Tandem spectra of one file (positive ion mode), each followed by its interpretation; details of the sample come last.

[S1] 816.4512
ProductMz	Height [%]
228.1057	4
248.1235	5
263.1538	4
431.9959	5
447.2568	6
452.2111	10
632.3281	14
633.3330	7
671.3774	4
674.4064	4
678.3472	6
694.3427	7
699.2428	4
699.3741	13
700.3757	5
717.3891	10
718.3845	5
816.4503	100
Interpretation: Best ion formula, uncertain: C43H63N5NaO9+. This ion alone may not settle the call. (p = 0.73). tR 330 s.
Peaks:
  m/z 816.4503 precursor
  m/z 263.1538 C18H19N2+
  m/z 248.1235 C9H18N3O5+
  m/z 228.1057 C6H15N5NaO3+

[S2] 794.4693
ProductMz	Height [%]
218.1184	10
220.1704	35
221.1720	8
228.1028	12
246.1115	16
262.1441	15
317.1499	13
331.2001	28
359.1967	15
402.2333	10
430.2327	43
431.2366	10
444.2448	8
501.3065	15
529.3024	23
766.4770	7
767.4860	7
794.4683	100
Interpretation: Likely formula C43H63N5O9 ([M+H]+, ion C43H64N5O9+). Class: Peptidomimetics. (p = 0.87). tR 337 s.
Structure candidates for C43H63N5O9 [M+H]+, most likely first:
  C#CCCCC1OC(=O)C(C(C)C)NC(=O)C(C)NC(=O)C2CCCN2C(=O)C(Cc2ccccc2)OC(=O)C(C(C)C)N(C)C(=O)C(C(C)C)NC(=O)C1(C)C (in silico), p=13%
  something else, p=87%
Peaks:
  m/z 794.4683 precursor
  m/z 444.2448 C19H34N5O7+
  m/z 430.2327 C23H32N3O5+
  m/z 402.2333 C17H32N5O6+
  m/z 359.1967 C20H27N2O4+
  m/z 331.2001 C19H27N2O3+
  m/z 317.1499 C17H21N2O4+
  m/z 262.1441 C15H20NO3+
  m/z 246.1115 C14H16NO3+

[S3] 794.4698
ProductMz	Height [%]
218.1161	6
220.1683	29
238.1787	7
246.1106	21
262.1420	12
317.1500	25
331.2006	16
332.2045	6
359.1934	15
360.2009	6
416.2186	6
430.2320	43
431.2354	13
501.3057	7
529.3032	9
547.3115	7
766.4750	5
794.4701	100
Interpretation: Likely formula C43H63N5O9 ([M+H]+, ion C43H64N5O9+). Class: Peptidomimetics. (p = 0.89). tR 338 s.
Structure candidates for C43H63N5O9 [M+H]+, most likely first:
  C#CCCCC1OC(=O)C(C(C)C)NC(=O)C(C)NC(=O)C2CCCN2C(=O)C(Cc2ccccc2)OC(=O)C(C(C)C)N(C)C(=O)C(C(C)C)NC(=O)C1(C)C (in silico), p=13%
  something else, p=87%
Peaks:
  m/z 794.4701 precursor
  m/z 766.4750 C42H64N5O8+ loss of CO
  m/z 547.3115 C28H43N4O7+
  m/z 430.2320 C23H32N3O5+
  m/z 331.2006 C19H27N2O3+
  m/z 317.1500 C17H21N2O4+
  m/z 262.1420 C15H20NO3+
  m/z 238.1787 C14H24NO2+
  m/z 220.1683 C14H22NO+
  m/z 218.1161 C13H16NO2+

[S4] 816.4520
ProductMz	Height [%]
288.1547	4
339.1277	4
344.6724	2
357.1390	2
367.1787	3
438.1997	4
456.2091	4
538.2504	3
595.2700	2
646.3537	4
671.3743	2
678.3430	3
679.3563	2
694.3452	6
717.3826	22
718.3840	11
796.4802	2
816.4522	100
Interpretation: [M+Na]+ of C43H63N5O9; a weak lead is Kulolide, C#CCCCC1OC(=O)C(C)NC(=O)C(C(C)C)NC(=O)C2CCCN2C(=O)C(Cc2ccccc2)OC(=O)C(C(C)C)N(C)C(=O)C(C(C)C)NC(=O)C1(C)C or something close to it. Class: Peptidomimetics. This ion alone may not settle the call. (p = 0.51). tR 338 s.
Peaks:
  m/z 816.4522 precursor
  m/z 678.3430 C34H49N5NaO8+ loss of C9H14O
  m/z 671.3743 C37H52N4NaO6+ loss of C6H11NO3
  m/z 595.2700 C29H40N4NaO8+

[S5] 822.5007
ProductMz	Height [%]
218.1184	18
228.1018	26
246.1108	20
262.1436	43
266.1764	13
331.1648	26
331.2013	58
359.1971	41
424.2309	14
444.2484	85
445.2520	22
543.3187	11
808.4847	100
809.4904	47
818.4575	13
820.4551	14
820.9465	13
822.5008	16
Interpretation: [M+H]+ of C45H67N5O9; a weak lead is Viequeamide E, C#CCCCC1OC(=O)C(C(C)CC)NC(=O)C(C)N(C)C(=O)C2CCCN2C(=O)C(Cc2ccccc2)OC(=O)C(C(C)C)N(C)C(=O)C(C(C)C)NC(=O)C1(C)C or something close to it. Class: Peptidomimetics. (p = 0.52). tR 342 s.
Structure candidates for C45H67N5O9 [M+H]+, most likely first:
  Viequeamide E, C#CCCCC1OC(=O)C(C(C)CC)NC(=O)C(C)N(C)C(=O)C2CCCN2C(=O)C(Cc2ccccc2)OC(=O)C(C(C)C)N(C)C(=O)C(C(C)C)NC(=O)C1(C)C, p=6%
  C#CCCCC1OC(=O)C(C(C)C)NC(=O)C(C)N(C)C(=O)C2CCCN2C(=O)C(Cc2ccccc2)OC(=O)C(C(C)C)N(C)C(=O)C(C(C)CC)NC(=O)C1(C)C, p=4%
  something else, p=90%
Peaks:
  m/z 822.5008 precursor
  m/z 808.4847 C44H66N5O9+ loss of CH2
  m/z 444.2484 C24H34N3O5+
  m/z 359.1971 C20H27N2O4+
  m/z 331.2013 C19H27N2O3+
  m/z 331.1648 C18H23N2O4+
  m/z 266.1764 C18H22N2+•
  m/z 262.1436 C15H20NO3+
  m/z 246.1108 C14H16NO3+
  m/z 228.1018 C14H14NO2+

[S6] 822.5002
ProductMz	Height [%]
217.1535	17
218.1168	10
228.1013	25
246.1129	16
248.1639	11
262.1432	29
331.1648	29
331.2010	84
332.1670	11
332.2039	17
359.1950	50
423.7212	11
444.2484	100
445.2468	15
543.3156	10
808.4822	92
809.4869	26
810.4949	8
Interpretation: [M+H]+ of C45H67N5O9; a weak lead is Viequeamide E, C#CCCCC1OC(=O)C(C(C)CC)NC(=O)C(C)N(C)C(=O)C2CCCN2C(=O)C(Cc2ccccc2)OC(=O)C(C(C)C)N(C)C(=O)C(C(C)C)NC(=O)C1(C)C or something close to it. Class: Peptidomimetics. (p = 0.52). tR 375 s.
Structure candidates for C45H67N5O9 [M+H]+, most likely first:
  Viequeamide E, C#CCCCC1OC(=O)C(C(C)CC)NC(=O)C(C)N(C)C(=O)C2CCCN2C(=O)C(Cc2ccccc2)OC(=O)C(C(C)C)N(C)C(=O)C(C(C)C)NC(=O)C1(C)C, p=9%
  C#CCCCC1OC(=O)C(C(C)C)NC(=O)C(C)N(C)C(=O)C2CCCN2C(=O)C(Cc2ccccc2)OC(=O)C(C(C)C)N(C)C(=O)C(C(C)CC)NC(=O)C1(C)C, p=4%
  something else, p=87%
Peaks:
  m/z 808.4822 C44H66N5O9+ loss of CH2
  m/z 543.3156 C29H43N4O6+
  m/z 445.2468 C28H33N2O3+
  m/z 444.2484 C24H34N3O5+
  m/z 359.1950 C20H27N2O4+
  m/z 331.2010 C19H27N2O3+
  m/z 331.1648 C18H23N2O4+
  m/z 262.1432 C15H20NO3+
  m/z 248.1639 C15H22NO2+
  m/z 246.1129 C14H16NO3+
  m/z 228.1013 C14H14NO2+
  m/z 218.1168 C13H16NO2+
  m/z 217.1535 C10H21N2O3+

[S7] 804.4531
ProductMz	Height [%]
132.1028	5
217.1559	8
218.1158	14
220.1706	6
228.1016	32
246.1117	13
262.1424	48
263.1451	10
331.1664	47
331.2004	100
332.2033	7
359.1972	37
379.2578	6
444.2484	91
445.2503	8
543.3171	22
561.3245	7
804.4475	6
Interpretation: Best ion formula, uncertain: C44H62N5O9+. (p = 0.51). tR 391 s.
Peaks:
  m/z 804.4475 precursor
  m/z 561.3245 C29H45N4O7+
  m/z 444.2484 C24H34N3O5+
  m/z 379.2578 C21H35N2O4+
  m/z 331.2004 C19H27N2O3+
  m/z 262.1424 C15H20NO3+
  m/z 246.1117 C14H16NO3+
  m/z 228.1016 C14H14NO2+

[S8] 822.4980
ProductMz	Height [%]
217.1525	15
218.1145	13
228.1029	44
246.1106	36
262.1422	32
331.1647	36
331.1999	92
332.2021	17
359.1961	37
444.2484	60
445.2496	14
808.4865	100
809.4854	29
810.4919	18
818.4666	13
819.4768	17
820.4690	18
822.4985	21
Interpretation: [M+H]+ of C45H67N5O9; a weak lead is Viequeamide E, C#CCCCC1OC(=O)C(C(C)CC)NC(=O)C(C)N(C)C(=O)C2CCCN2C(=O)C(Cc2ccccc2)OC(=O)C(C(C)C)N(C)C(=O)C(C(C)C)NC(=O)C1(C)C or something close to it. Class: Peptidomimetics. (p = 0.52). tR 405 s.
Structure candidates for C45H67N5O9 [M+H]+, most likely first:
  Viequeamide E, C#CCCCC1OC(=O)C(C(C)CC)NC(=O)C(C)N(C)C(=O)C2CCCN2C(=O)C(Cc2ccccc2)OC(=O)C(C(C)C)N(C)C(=O)C(C(C)C)NC(=O)C1(C)C, p=9%
  C#CCCCC1OC(=O)C(C(C)C)NC(=O)C(C)N(C)C(=O)C2CCCN2C(=O)C(Cc2ccccc2)OC(=O)C(C(C)C)N(C)C(=O)C(C(C)CC)NC(=O)C1(C)C, p=4%
  something else, p=87%
Peaks:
  m/z 822.4985 precursor
  m/z 808.4865 C44H66N5O9+ loss of CH2
  m/z 444.2484 C24H34N3O5+
  m/z 359.1961 C20H27N2O4+
  m/z 331.1999 C19H27N2O3+
  m/z 331.1647 C18H23N2O4+
  m/z 262.1422 C15H20NO3+

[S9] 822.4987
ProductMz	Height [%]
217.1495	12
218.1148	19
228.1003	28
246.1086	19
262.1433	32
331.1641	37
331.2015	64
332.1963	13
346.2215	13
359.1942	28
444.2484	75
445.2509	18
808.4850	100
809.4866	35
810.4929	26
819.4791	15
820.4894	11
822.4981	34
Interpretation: [M+H]+ of C45H67N5O9; a weak lead is Viequeamide E, C#CCCCC1OC(=O)C(C(C)CC)NC(=O)C(C)N(C)C(=O)C2CCCN2C(=O)C(Cc2ccccc2)OC(=O)C(C(C)C)N(C)C(=O)C(C(C)C)NC(=O)C1(C)C or something close to it. Class: Peptidomimetics. (p = 0.52). tR 406 s.
Structure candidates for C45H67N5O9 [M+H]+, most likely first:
  Viequeamide E, C#CCCCC1OC(=O)C(C(C)CC)NC(=O)C(C)N(C)C(=O)C2CCCN2C(=O)C(Cc2ccccc2)OC(=O)C(C(C)C)N(C)C(=O)C(C(C)C)NC(=O)C1(C)C, p=9%
  C#CCCCC1OC(=O)C(C(C)C)NC(=O)C(C)N(C)C(=O)C2CCCN2C(=O)C(Cc2ccccc2)OC(=O)C(C(C)C)N(C)C(=O)C(C(C)CC)NC(=O)C1(C)C, p=4%
  something else, p=87%
Peaks:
  m/z 822.4981 precursor
  m/z 808.4850 C44H66N5O9+ loss of CH2
  m/z 444.2484 C24H34N3O5+
  m/z 359.1942 C20H27N2O4+
  m/z 332.1963 C18H26N3O3+
  m/z 331.2015 C19H27N2O3+
  m/z 331.1641 C18H23N2O4+
  m/z 262.1433 C15H20NO3+
  m/z 246.1086 C9H16N3O5+
  m/z 228.1003 C14H14NO2+

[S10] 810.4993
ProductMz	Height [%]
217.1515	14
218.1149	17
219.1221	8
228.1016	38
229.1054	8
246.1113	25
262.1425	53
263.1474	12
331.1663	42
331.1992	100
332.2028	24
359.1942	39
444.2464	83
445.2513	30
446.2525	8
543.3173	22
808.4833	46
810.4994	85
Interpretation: [M+H]+ of C44H67N5O9; a weak lead is Viequeamide C, C=CCCCC1OC(=O)C(C(C)C)NC(=O)C(C)N(C)C(=O)C2CCCN2C(=O)C(Cc2ccccc2)OC(=O)C(C(C)C)N(C)C(=O)C(C(C)C)NC(=O)C1(C)C or something close to it. Class: Peptidomimetics. (p = 0.51). tR 409 s.
Structure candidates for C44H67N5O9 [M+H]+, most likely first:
  Viequeamide C, C=CCCCC1OC(=O)C(C(C)C)NC(=O)C(C)N(C)C(=O)C2CCCN2C(=O)C(Cc2ccccc2)OC(=O)C(C(C)C)N(C)C(=O)C(C(C)C)NC(=O)C1(C)C, p=26%
  something else, p=74%
Peaks:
  m/z 810.4994 precursor
  m/z 444.2464 C24H34N3O5+
  m/z 359.1942 C20H27N2O4+
  m/z 331.1663 C21H21N3O+•
  m/z 262.1425 C15H20NO3+
  m/z 246.1113 C14H16NO3+
  m/z 228.1016 C14H14NO2+
  m/z 219.1221 C10H19O5+

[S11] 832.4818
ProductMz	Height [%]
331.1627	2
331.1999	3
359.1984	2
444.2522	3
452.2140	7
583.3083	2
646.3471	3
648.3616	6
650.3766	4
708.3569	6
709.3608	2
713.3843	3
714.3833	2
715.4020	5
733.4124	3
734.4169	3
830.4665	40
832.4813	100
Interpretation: Likely formula C44H67N5O9 ([M+Na]+, ion C44H67N5NaO9+). tR 410 s.

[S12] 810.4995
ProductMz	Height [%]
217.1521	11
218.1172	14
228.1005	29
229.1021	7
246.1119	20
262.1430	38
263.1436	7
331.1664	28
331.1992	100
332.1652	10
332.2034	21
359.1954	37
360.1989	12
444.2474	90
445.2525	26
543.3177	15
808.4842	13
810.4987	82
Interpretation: [M+H]+ of C44H67N5O9; a weak lead is Viequeamide C, C=CCCCC1OC(=O)C(C(C)C)NC(=O)C(C)N(C)C(=O)C2CCCN2C(=O)C(Cc2ccccc2)OC(=O)C(C(C)C)N(C)C(=O)C(C(C)C)NC(=O)C1(C)C or something close to it. Class: Peptidomimetics. (p = 0.51). tR 412 s.
Structure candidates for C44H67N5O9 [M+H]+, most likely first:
  Viequeamide C, C=CCCCC1OC(=O)C(C(C)C)NC(=O)C(C)N(C)C(=O)C2CCCN2C(=O)C(Cc2ccccc2)OC(=O)C(C(C)C)N(C)C(=O)C(C(C)C)NC(=O)C1(C)C, p=26%
  something else, p=74%
Peaks:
  m/z 810.4987 precursor
  m/z 444.2474 C24H34N3O5+
  m/z 359.1954 C20H27N2O4+
  m/z 262.1430 C15H20NO3+
  m/z 246.1119 C14H16NO3+
  m/z 228.1005 C14H14NO2+
  m/z 218.1172 C13H16NO2+

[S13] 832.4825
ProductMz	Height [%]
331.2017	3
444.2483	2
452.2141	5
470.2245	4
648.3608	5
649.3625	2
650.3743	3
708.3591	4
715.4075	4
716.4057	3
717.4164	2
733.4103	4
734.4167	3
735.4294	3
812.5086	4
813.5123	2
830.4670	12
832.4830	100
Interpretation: Likely formula C44H67N5O9 ([M+Na]+, ion C44H67N5NaO9+). (p = 0.95). tR 413 s.
Structure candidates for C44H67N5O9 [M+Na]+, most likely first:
  Viequeamide C, C=CCCCC1OC(=O)C(C(C)C)NC(=O)C(C)N(C)C(=O)C2CCCN2C(=O)C(Cc2ccccc2)OC(=O)C(C(C)C)N(C)C(=O)C(C(C)C)NC(=O)C1(C)C, p=13%
  CCCCCC1OC(=O)C(C(C)C)NC(=O)C(C)N(C)C(=O)C2CCCN2C(=O)C(Cc2ccccc2)OC(=O)C(C(C)C)N(C)C(=O)C(C(C)C)NC(=O)C12CC2 (in silico), p=3%
  something else, p=84%
Peaks:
  m/z 832.4830 precursor
  m/z 734.4167 C39H59N4NaO8+•
  m/z 733.4103 C39H58N4NaO8+ loss of C5H9NO
  m/z 716.4057 C39H57N4NaO7+•
  m/z 715.4075 C41H55N4O7+ loss of C3H12NNaO2

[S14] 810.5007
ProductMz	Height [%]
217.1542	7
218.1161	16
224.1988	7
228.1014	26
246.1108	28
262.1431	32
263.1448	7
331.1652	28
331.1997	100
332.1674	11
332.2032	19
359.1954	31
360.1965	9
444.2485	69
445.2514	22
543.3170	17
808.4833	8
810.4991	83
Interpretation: [M+H]+ of C44H67N5O9; a weak lead is Viequeamide C, C=CCCCC1OC(=O)C(C(C)C)NC(=O)C(C)N(C)C(=O)C2CCCN2C(=O)C(Cc2ccccc2)OC(=O)C(C(C)C)N(C)C(=O)C(C(C)C)NC(=O)C1(C)C or something close to it. Class: Peptidomimetics. (p = 0.51). tR 413 s.
Structure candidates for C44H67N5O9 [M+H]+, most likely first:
  Viequeamide C, C=CCCCC1OC(=O)C(C(C)C)NC(=O)C(C)N(C)C(=O)C2CCCN2C(=O)C(Cc2ccccc2)OC(=O)C(C(C)C)N(C)C(=O)C(C(C)C)NC(=O)C1(C)C, p=26%
  something else, p=74%
Peaks:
  m/z 810.4991 precursor
  m/z 543.3170 C29H43N4O6+
  m/z 444.2485 C24H34N3O5+
  m/z 359.1954 C20H27N2O4+
  m/z 331.1997 C19H27N2O3+
  m/z 331.1652 C18H23N2O4+
  m/z 262.1431 C15H20NO3+
  m/z 246.1108 C14H16NO3+
  m/z 228.1014 C14H14NO2+
  m/z 218.1161 C13H16NO2+
  m/z 217.1542 C10H21N2O3+

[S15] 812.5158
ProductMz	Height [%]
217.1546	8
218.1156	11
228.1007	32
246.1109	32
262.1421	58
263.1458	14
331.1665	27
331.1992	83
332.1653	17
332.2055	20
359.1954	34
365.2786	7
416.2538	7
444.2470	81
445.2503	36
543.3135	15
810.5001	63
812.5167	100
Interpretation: [M+H]+ of C44H69N5O9; a weak lead is CCCCCC1OC(=O)C(C(C)C)NC(=O)C(C)N(C)C(=O)C2CCCN2C(=O)C(Cc2ccccc2)OC(=O)C(C(C)C)N(C)C(=O)C(C(C)C)NC(=O)C1(C)C or something close to it. (p = 0.52). tR 438 s.
Structure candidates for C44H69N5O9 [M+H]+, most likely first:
  CCCCCC1OC(=O)C(C(C)C)NC(=O)C(C)N(C)C(=O)C2CCCN2C(=O)C(Cc2ccccc2)OC(=O)C(C(C)C)N(C)C(=O)C(C(C)C)NC(=O)C1(C)C, p=32%
  something else, p=68%
Peaks:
  m/z 812.5167 precursor
  m/z 444.2470 C24H34N3O5+
  m/z 416.2538 C23H34N3O4+
  m/z 365.2786 C21H37N2O3+
  m/z 359.1954 C20H27N2O4+
  m/z 332.1653 C10H26N3O9+
  m/z 262.1421 C15H20NO3+
  m/z 246.1109 C14H16NO3+
  m/z 228.1007 C14H14NO2+
  m/z 218.1156 C11H14N4O+•
  m/z 217.1546 C10H21N2O3+

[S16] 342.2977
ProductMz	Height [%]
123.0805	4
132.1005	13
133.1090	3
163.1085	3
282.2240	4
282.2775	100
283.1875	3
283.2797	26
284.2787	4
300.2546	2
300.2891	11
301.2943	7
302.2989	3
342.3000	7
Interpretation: The ion is C20H40NO3+. A better scan would help confirm this. (p = 0.98). tR 442 s.
Structure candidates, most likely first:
  CCCCCCCCCCCCCCCC(=O)C(CO)NC(C)=O as [M+H]+ (in silico), p=14%
  [(2S,3S,4R)-2-amino-3,4-dihydroxyoctadecyl] acetate, CCCCCCCCCCCCCCC(O)C(O)C(N)COC(C)=O as [M+H-H2O]+, p=3%
  something else, p=83%
Peaks:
  m/z 342.3000 precursor
  m/z 300.2891 C18H38NO2+ loss of C2H2O
  m/z 282.2775 C18H36NO+ loss of C2H4O2
  m/z 132.1005 C6H14NO2+

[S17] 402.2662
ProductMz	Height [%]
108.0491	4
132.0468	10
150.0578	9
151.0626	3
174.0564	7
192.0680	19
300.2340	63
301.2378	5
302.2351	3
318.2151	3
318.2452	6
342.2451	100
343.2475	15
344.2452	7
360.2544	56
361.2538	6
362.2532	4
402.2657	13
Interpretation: Best ion formula, uncertain: C21H40NO4S+. (p = 0.58). tR 444 s.
Peaks:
  m/z 402.2657 precursor
  m/z 360.2544 C19H38NO3S+ loss of C2H2O
  m/z 342.2451 C19H36NO2S+ loss of C2H4O2
  m/z 318.2452 C17H36NO2S+ loss of C4H4O2
  m/z 300.2340 C17H34NOS+ loss of C4H6O3
  m/z 192.0680 C7H14NO3S+
  m/z 150.0578 C5H12NO2S+
  m/z 132.0468 C5H10NOS+

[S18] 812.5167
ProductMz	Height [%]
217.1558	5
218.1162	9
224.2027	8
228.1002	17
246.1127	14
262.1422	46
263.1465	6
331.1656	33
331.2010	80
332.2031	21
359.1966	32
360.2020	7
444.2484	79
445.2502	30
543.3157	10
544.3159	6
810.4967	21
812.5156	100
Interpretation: [M+H]+ of C44H69N5O9; a weak lead is CCCCCC1OC(=O)C(C(C)C)NC(=O)C(C)N(C)C(=O)C2CCCN2C(=O)C(Cc2ccccc2)OC(=O)C(C(C)C)N(C)C(=O)C(C(C)C)NC(=O)C1(C)C or something close to it. Class: Peptidomimetics. (p = 0.52). tR 445 s.
Structure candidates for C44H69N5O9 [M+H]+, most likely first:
  CCCCCC1OC(=O)C(C(C)C)NC(=O)C(C)N(C)C(=O)C2CCCN2C(=O)C(Cc2ccccc2)OC(=O)C(C(C)C)N(C)C(=O)C(C(C)C)NC(=O)C1(C)C, p=32%
  something else, p=68%
Peaks:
  m/z 812.5156 precursor
  m/z 543.3157 C29H43N4O6+
  m/z 444.2484 C24H34N3O5+
  m/z 359.1966 C20H27N2O4+
  m/z 331.2010 C19H27N2O3+
  m/z 331.1656 C18H23N2O4+
  m/z 262.1422 C15H20NO3+
  m/z 246.1127 C14H16NO3+
  m/z 228.1002 C14H14NO2+
  m/z 218.1162 C13H16NO2+

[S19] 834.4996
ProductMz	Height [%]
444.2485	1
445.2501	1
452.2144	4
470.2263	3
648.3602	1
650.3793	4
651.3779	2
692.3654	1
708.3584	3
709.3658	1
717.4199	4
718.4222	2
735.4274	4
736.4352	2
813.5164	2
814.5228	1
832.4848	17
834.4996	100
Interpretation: The ion is C44H69N5NaO9+. Class: Peptidomimetics. This ion alone may not settle the call. (p = 0.95). tR 447 s.
Peaks:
  m/z 834.4996 precursor
  m/z 718.4222 C39H59N4NaO7+•
  m/z 708.3584 C35H51N5NaO9+ loss of C9H18
  m/z 651.3779 C41H51N2O5+ loss of C3H18N3NaO4

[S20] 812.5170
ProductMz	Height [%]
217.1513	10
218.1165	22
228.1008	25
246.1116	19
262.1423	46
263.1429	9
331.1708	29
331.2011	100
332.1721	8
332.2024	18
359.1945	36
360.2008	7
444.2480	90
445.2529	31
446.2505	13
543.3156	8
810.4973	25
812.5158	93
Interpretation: [M+H]+ of C44H69N5O9; a weak lead is CCCCCC1OC(=O)C(C(C)C)NC(=O)C(C)N(C)C(=O)C2CCCN2C(=O)C(Cc2ccccc2)OC(=O)C(C(C)C)N(C)C(=O)C(C(C)C)NC(=O)C1(C)C or something close to it. Class: Peptidomimetics. (p = 0.52). tR 447 s.
Structure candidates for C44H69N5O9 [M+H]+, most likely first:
  CCCCCC1OC(=O)C(C(C)C)NC(=O)C(C)N(C)C(=O)C2CCCN2C(=O)C(Cc2ccccc2)OC(=O)C(C(C)C)N(C)C(=O)C(C(C)C)NC(=O)C1(C)C, p=32%
  something else, p=68%
Peaks:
  m/z 812.5158 precursor
  m/z 543.3156 C29H43N4O6+
  m/z 444.2480 C24H34N3O5+
  m/z 359.1945 C20H27N2O4+
  m/z 331.2011 C19H27N2O3+
  m/z 331.1708 C11H27N2O9+
  m/z 262.1423 C15H20NO3+
  m/z 246.1116 C14H16NO3+
  m/z 228.1008 C14H14NO2+
  m/z 218.1165 C13H16NO2+

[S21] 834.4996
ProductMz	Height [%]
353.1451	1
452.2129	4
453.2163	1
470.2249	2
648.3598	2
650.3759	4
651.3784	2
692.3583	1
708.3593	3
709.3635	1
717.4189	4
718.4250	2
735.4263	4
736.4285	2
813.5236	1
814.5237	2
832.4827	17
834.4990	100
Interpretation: Likely formula C44H69N5O9 ([M+Na]+, ion C44H69N5NaO9+). Class: Peptidomimetics. This ion alone may not settle the call. (p = 0.86). tR 448 s.
Peaks:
  m/z 834.4990 precursor
  m/z 708.3593 C35H51N5NaO9+ loss of C9H18
  m/z 692.3583 C35H51N5NaO8+ loss of C9H18O

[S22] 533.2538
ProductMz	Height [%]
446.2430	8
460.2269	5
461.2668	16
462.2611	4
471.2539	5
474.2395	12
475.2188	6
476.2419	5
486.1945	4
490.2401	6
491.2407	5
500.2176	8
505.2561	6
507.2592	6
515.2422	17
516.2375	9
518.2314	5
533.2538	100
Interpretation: Likely formula C33H32N4O3 ([M+H]+, ion C33H33N4O3+). Class: Tetrapyrroles and derivatives. A better scan would help confirm this. (p = 0.75). tR 493 s.
Peaks:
  m/z 533.2538 precursor
  m/z 518.2314 C32H30N4O3+•
  m/z 515.2422 C33H31N4O2+ loss of H2O
  m/z 505.2561 C32H33N4O2+ loss of CO
  m/z 500.2176 C32H28N4O2+•
  m/z 491.2407 C31H31N4O2+ loss of C2H2O
  m/z 486.1945 C32H26N2O3+•
  m/z 476.2419 C32H32N2O2+•
  m/z 471.2539 C32H31N4+ loss of CH2O3
  m/z 461.2668 C31H33N4+ loss of C2O3
  m/z 460.2269 C32H30NO2+ loss of CH3N3O

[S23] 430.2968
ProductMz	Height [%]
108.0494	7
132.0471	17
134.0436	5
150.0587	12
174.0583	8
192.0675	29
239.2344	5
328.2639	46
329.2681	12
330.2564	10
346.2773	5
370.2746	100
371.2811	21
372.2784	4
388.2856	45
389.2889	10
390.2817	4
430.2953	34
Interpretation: Precursor loses C2H2O to 388.2856, C2H4O2 to 370.2746. Candidate ion formulas, none certain: C23H44NO4S+ (72% of fragment height). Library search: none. tR 501 s.

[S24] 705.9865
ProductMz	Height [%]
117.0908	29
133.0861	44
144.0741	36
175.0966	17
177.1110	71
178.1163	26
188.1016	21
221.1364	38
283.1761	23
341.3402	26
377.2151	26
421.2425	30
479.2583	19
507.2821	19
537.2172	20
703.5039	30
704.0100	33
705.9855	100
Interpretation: By mass alone: 133.0861 C6H13O3+, 117.0908 C6H13O2+. Commonly read as 133.0861 (polyethylene glycol unit), though other structures fit. No formula scored well. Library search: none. tR 540 s.

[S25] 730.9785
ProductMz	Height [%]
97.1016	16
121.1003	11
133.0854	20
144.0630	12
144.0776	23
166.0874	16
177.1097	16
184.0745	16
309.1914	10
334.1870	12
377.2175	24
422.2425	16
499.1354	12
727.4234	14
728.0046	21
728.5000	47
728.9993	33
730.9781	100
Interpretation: By mass alone: 121.1003 C9H13+, 97.1016 C7H13+. No formula scored well. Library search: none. tR 540 s.

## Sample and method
Species: Alcyonacea (coral)
Acquired on: maXis 4G
Study design: Extracts of coral samples and some cyanobacterial collections were profiled by LC-MS/MS for a GNPS molecular networking survey.
Preparation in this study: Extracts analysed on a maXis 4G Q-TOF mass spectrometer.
Sample: method: maXis 4G, LC-MS/MS; material: coral extract
Data set: SIO coral
Keywords: coral
